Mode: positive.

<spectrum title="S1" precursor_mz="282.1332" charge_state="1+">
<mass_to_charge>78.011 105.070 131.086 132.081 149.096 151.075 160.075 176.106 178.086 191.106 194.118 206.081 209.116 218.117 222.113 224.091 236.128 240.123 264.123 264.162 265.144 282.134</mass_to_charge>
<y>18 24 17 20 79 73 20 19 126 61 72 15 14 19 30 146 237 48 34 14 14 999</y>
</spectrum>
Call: C14H20NO5+; most likely C14H19NO5 as [M+H]+. No structure assigned. tR 114 s.
Peak assignments: m/z 105.070 C8H9+ (loss of C6H11NO5); m/z 131.086 C10H11+ (loss of C4H9NO5); m/z 132.081 C9H10N+ (loss of C5H10O5); m/z 149.096 C10H13O+ (loss of C4H7NO4); m/z 151.075 C9H11O2+ (loss of C5H9NO3); m/z 160.075 C10H10NO+ (loss of C4H10O4); m/z 178.086 C10H12NO2+ (loss of C4H8O3); m/z 191.106 C12H15O2+ (loss of C2H5NO3); m/z 194.118 C11H16NO2+ (loss of C3H4O3); m/z 206.081 C11H12NO3+ (loss of C3H8O2); m/z 218.117 C13H16NO2+ (loss of CH2O2 + H2O); m/z 222.113 C12H16NO3+ (loss of C2H4O2); m/z 264.123 C14H18NO4+ (loss of H2O); m/z 282.134 precursor
Possible structures for C14H19NO5 [M+H]+ (probability): CC(=O)C=CC=C(C)C1CNC(C(=O)O)C1CC(=O)O (in silico) 0.22; something else 0.78

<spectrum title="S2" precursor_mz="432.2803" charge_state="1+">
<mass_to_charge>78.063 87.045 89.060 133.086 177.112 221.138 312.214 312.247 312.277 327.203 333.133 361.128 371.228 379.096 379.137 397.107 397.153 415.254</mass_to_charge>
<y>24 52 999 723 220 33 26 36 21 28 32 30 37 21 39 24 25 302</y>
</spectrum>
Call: [M+NH4]+ of C18H38O10, probably Nonaethylene glycol, OCCOCCOCCOCCOCCOCCOCCOCCOCCO. tR 309 s.
Peak assignments: m/z 87.045 C4H7O2+; m/z 89.060 C4H9O2+ (*CCOCCO); m/z 133.086 C6H13O3+ (*CCOCCOCCO); m/z 177.112 C8H17O4+ (*CCOCCOCCOCCO)
Possible structures for C18H38O10 [M+NH4]+ (probability): Nonaethylene glycol, OCCOCCOCCOCCOCCOCCOCCOCCOCCO 0.87; something else 0.13

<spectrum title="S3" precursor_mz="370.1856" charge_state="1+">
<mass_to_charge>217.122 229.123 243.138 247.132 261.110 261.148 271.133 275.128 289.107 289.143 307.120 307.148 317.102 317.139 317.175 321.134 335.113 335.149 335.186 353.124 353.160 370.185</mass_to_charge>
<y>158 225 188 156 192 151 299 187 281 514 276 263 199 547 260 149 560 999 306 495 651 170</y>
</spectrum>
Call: C18H28NO7+; most likely C18H24O7 as [M+NH4]+. No structure assigned. tR 66 s.

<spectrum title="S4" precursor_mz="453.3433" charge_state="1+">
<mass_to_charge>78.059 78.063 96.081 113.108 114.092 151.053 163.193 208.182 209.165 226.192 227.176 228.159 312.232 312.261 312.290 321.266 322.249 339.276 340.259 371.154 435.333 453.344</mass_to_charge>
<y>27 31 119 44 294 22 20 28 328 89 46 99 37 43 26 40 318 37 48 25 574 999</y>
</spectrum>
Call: Ion formula C24H45N4O4+; adduct and structure open. Likely class: Lactams. tR 359 s.
Peak assignments: m/z 96.081 C6H10N+; m/z 113.108 C6H13N2+; m/z 114.092 C6H12NO+; m/z 208.182 C12H22N3+; m/z 209.165 C12H21N2O+; m/z 226.192 C12H24N3O+; m/z 227.176 C12H23N2O2+; m/z 321.266 C18H33N4O+ (loss of C6H12O3); m/z 322.249 C18H32N3O2+ (loss of C6H13NO2); m/z 339.276 C18H35N4O2+ (loss of C6H10O2); m/z 453.344 precursor

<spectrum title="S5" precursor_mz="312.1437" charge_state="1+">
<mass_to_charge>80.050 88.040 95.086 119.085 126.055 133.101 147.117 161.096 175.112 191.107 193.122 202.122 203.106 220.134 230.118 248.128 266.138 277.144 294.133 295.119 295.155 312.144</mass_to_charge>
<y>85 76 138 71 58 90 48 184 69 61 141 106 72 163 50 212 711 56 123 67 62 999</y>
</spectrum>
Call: C15H22NO6+; most likely C15H21NO6 as [M+H]+. No structure assigned. tR 269 s.

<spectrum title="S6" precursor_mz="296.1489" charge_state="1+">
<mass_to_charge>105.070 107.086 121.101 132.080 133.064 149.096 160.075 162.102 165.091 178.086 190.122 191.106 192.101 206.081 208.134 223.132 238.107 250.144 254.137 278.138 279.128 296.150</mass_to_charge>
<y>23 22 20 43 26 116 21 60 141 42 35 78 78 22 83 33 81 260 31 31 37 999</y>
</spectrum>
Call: C15H22NO5+; most likely C15H21NO5 as [M+H]+. No structure assigned. This scan alone may not settle the call. tR 246 s.
Peak assignments: m/z 105.070 C8H9+ (loss of C7H13NO5); m/z 107.086 C8H11+ (loss of C7H11NO5); m/z 121.101 C9H13+ (loss of C6H9NO5); m/z 132.080 C9H10N+ (loss of C6H12O5); m/z 149.096 C10H13O+ (loss of C5H9NO4); m/z 160.075 C10H10NO+ (loss of C5H12O4); m/z 165.091 C10H13O2+ (loss of C5H9NO3); m/z 191.106 C12H15O2+ (loss of C3H7NO3); m/z 206.081 C11H12NO3+ (loss of C4H10O2); m/z 208.134 C12H18NO2+ (loss of C3H4O3); m/z 250.144 C14H20NO3+ (loss of CH2O2); m/z 296.150 precursor

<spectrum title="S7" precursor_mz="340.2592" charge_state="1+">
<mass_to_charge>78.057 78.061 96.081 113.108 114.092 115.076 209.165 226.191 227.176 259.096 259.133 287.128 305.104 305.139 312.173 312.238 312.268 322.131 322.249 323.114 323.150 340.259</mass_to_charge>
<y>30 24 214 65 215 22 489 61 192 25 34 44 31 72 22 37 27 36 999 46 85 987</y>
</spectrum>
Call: Ion formula C18H34N3O3+; adduct and structure open. Likely class: Lactams. tR 301 s.
Peak assignments: m/z 96.081 C6H10N+; m/z 113.108 C6H13N2+; m/z 114.092 C6H12NO+; m/z 209.165 C12H21N2O+ (loss of C6H13NO2); m/z 226.191 C12H24N3O+ (loss of C6H10O2); m/z 227.176 C12H23N2O2+ (loss of C6H11NO); m/z 340.259 precursor

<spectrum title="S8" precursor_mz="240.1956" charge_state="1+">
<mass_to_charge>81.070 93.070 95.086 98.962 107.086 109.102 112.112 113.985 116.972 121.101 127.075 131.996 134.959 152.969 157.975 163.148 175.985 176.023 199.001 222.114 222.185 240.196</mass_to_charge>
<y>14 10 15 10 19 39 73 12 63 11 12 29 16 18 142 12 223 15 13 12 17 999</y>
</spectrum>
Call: Ion formula C14H26NO2+; adduct and structure open. This scan alone may not settle the call. tR 341 s.

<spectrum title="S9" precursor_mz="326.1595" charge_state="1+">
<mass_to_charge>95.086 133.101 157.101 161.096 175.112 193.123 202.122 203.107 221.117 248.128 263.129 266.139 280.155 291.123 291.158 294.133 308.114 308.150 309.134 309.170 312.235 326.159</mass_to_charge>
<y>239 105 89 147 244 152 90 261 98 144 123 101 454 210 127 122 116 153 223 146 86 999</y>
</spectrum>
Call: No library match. No confident formula. Mass differences fit NH3 to 309.134, H2O to 308.150, H2O + NH3 to 291.123, CH2O2 to 280.155. Low-mass fragments fit 161.096 C11H13O+, 133.101 C10H13+, 95.086 C7H11+. tR 340 s.

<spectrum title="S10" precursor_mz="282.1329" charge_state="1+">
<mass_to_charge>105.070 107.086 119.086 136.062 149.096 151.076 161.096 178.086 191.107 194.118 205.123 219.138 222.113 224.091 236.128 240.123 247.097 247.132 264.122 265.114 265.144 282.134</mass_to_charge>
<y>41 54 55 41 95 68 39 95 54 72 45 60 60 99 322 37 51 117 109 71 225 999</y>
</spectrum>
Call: Best ion formula, uncertain: C14H20NO5+. tR 68 s.
Peak assignments: m/z 105.070 C8H9+ (loss of C6H11NO5); m/z 107.086 C8H11+ (loss of C6H9NO5); m/z 119.086 C9H11+ (loss of C5H9NO5); m/z 149.096 C10H13O+ (loss of C4H7NO4); m/z 151.076 C9H11O2+ (loss of C5H9NO3); m/z 161.096 C11H13O+ (loss of C3H7NO4); m/z 178.086 C10H12NO2+ (loss of C4H8O3); m/z 191.107 C12H15O2+ (loss of C2H5NO3); m/z 194.118 C11H16NO2+ (loss of C3H4O3); m/z 205.123 C13H17O2+ (loss of CH3NO3); m/z 222.113 C12H16NO3+ (loss of C2H4O2); m/z 236.128 C13H18NO3+ (loss of CH2O2); m/z 247.097 C14H15O4+ (loss of H2O + NH3); m/z 282.134 precursor
Possible structures for C14H19NO5 [M+H]+ (probability): CC(=O)CC(C)NC(Cc1ccc(O)c(O)c1)C(=O)O 0.29; something else 0.71

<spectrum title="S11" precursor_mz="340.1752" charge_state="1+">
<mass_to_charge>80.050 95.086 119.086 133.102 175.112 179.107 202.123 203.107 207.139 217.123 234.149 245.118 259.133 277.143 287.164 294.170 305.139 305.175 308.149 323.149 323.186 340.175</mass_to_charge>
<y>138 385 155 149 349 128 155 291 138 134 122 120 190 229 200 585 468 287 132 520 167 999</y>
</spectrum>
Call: Ion formula C17H26NO6+; adduct and structure open. tR 397 s.
Peak assignments: m/z 80.050 C5H6N+; m/z 95.086 C7H11+; m/z 119.086 C9H11+; m/z 133.102 C10H13+; m/z 175.112 C12H15O+ (loss of C5H11NO5); m/z 179.107 C11H15O2+ (loss of C6H11NO4); m/z 202.123 C13H16NO+ (loss of C4H10O5); m/z 203.107 C13H15O2+ (loss of C4H11NO4); m/z 207.139 C13H19O2+ (loss of C4H7NO4); m/z 217.123 C14H17O2+ (loss of C3H9NO4); m/z 234.149 C14H20NO2+ (loss of C3H6O4); m/z 245.118 C15H17O3+ (loss of C2H9NO3); m/z 259.133 C16H19O3+ (loss of CH7NO3); m/z 305.139 C17H21O5+ (loss of H2O + NH3); m/z 323.149 C17H23O6+ (loss of NH3); m/z 340.175 precursor

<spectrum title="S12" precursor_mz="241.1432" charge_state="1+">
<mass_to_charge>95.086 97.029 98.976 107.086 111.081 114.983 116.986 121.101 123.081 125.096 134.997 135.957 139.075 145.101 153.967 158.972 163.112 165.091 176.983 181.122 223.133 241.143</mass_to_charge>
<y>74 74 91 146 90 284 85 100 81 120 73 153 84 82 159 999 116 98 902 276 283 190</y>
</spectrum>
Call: Ion formula C13H21O4+; adduct and structure open. This scan alone may not settle the call. Much of the strong signal is not assigned to this ion. tR 382 s.

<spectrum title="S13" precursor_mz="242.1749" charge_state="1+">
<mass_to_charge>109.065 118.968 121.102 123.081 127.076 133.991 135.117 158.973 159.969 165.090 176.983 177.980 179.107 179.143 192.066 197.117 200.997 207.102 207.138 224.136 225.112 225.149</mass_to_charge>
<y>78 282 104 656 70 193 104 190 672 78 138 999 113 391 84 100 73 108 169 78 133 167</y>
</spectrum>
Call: Ion formula C13H24NO3+; adduct and structure open. This scan alone may not settle the call. Much of the strong signal is not assigned to this ion. tR 375 s.

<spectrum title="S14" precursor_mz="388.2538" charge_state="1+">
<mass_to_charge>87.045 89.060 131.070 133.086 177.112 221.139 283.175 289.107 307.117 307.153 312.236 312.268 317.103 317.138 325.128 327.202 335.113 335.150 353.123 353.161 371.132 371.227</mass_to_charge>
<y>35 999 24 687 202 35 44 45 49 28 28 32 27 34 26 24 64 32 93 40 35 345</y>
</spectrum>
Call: [M+NH4]+ of C16H34O9, probably Octaethylene glycol, OCCOCCOCCOCCOCCOCCOCCOCCO. Likely class: Organooxygen compounds. tR 289 s.
Peak assignments: m/z 89.060 C4H9O2+ (*CCOCCO); m/z 133.086 C6H13O3+ (*CCOCCOCCO); m/z 177.112 C8H17O4+ (*CCOCCOCCOCCO)
Possible structures for C16H34O9 [M+NH4]+ (probability): Octaethylene glycol, OCCOCCOCCOCCOCCOCCOCCOCCO 0.88; something else 0.12

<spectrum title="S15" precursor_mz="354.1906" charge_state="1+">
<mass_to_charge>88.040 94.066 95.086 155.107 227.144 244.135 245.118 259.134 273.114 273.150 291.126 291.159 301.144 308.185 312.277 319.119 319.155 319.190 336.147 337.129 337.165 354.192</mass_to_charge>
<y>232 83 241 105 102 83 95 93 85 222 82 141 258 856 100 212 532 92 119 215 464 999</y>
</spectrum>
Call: C18H28NO6+; most likely C18H27NO6 as [M+H]+. No structure assigned. Likely class: Carboxylic acids and derivatives. tR 405 s.
Peak assignments: m/z 88.040 C3H6NO2+; m/z 94.066 C6H8N+; m/z 95.086 C7H11+; m/z 155.107 C9H15O2+ (loss of C9H13NO4); m/z 227.144 C16H19O+ (loss of C2H9NO5); m/z 244.135 C15H18NO2+ (loss of C3H10O4); m/z 245.118 C15H17O3+ (loss of C3H11NO3); m/z 259.134 C16H19O3+ (loss of C2H9NO3); m/z 273.150 C17H21O3+ (loss of CH7NO3); m/z 291.159 C17H23O4+ (loss of CH5NO2); m/z 301.144 C18H21O4+ (loss of 2 H2O + NH3); m/z 319.155 C18H23O5+ (loss of H2O + NH3); m/z 337.165 C18H25O6+ (loss of NH3); m/z 354.192 precursor

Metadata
Source given for the study: environmental samples
Mass spectrometer: Q Exactive
Preparation in this study: Solid-phase extracted (PPL) seawater DOM; native spray infusion with or without metal mix (Fe) addition; Q Exactive.
Study design: Surface seawater dissolved organic matter extracts from the California Current Ecosystem were analysed by native electrospray mass spectrometry. Extracts were measured with and without addition of a metal mix to study metal-binding functional metabolomics.
Treatment: metal mix added
Setting: California Current Ecosystem surface seawater
Material: surface seawater DOM (PPL extract)
Method: native electrospray, Q Exactive
Title: CCE 2017 Functional Metabolomics II (Native Spray - Metal Addition)
Tags: DOM, Native ESI, Functional Metabolomics
